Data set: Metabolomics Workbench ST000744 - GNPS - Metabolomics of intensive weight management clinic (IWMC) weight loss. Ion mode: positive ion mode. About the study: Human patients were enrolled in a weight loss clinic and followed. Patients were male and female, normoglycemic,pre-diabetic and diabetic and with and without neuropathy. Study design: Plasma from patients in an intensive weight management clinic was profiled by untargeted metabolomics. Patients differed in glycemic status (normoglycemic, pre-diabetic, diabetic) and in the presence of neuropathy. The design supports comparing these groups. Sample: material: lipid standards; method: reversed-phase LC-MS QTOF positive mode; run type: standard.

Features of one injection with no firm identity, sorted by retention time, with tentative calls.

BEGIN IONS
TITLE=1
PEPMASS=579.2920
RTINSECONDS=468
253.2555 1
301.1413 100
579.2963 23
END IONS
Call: Tentative composition C32H44NaO8+. Confidence 0.50.

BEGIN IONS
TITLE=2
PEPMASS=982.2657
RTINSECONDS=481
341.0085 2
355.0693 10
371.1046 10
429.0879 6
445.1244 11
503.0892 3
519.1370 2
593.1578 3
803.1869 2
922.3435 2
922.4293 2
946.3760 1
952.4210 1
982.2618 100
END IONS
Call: Likely siloxane background ion. Confidence 0.95.

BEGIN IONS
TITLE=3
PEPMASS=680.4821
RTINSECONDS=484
439.2011 3
495.2659 16 C30H40O4P+ (loss of C12H27N)
551.3304 18 C34H48O4P+ (loss of C8H19N)
607.3918 29 C38H56O4P+ (loss of C4H11N)
663.4552 100 C42H64O4P+ (loss of NH3)
680.4815 17 C42H67NO4P+ precursor
END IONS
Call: [M+NH4]+ of C42H63O4P; probably Tris(2,4-di-tert-butylphenyl)phosphate, CC(C)(C)c1ccc(OP(=O)(Oc2ccc(C(C)(C)C)cc2C(C)(C)C)Oc2ccc(C(C)(C)C)cc2C(C)(C)C)c(C(C)(C)C)c1 or a near isomer. Class: Organic phosphoric acids and derivatives. Confidence 0.75.
Ranked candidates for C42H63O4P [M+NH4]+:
42% Tris(2,4-di-tert-butylphenyl)phosphate, CC(C)(C)c1ccc(OP(=O)(Oc2ccc(C(C)(C)C)cc2C(C)(C)C)Oc2ccc(C(C)(C)C)cc2C(C)(C)C)c(C(C)(C)C)c1
58% none of these

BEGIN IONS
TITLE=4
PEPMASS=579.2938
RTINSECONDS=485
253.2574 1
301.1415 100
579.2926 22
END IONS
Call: The ion is C32H44NaO8+. This scan alone may not settle the call. Confidence 0.95.

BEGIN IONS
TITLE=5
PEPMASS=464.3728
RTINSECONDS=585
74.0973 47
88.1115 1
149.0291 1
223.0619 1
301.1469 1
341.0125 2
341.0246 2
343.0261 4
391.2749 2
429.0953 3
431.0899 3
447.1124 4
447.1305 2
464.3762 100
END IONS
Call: Small ions: 74.0973 C4H12N+. Formula candidates: C28H50NO4+ (32% of fragment height).

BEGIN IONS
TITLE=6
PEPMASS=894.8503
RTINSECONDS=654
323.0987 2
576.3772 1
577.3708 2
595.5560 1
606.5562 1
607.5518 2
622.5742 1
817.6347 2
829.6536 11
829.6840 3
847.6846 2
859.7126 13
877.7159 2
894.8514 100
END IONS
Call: Tentative composition C56H112NO6+.
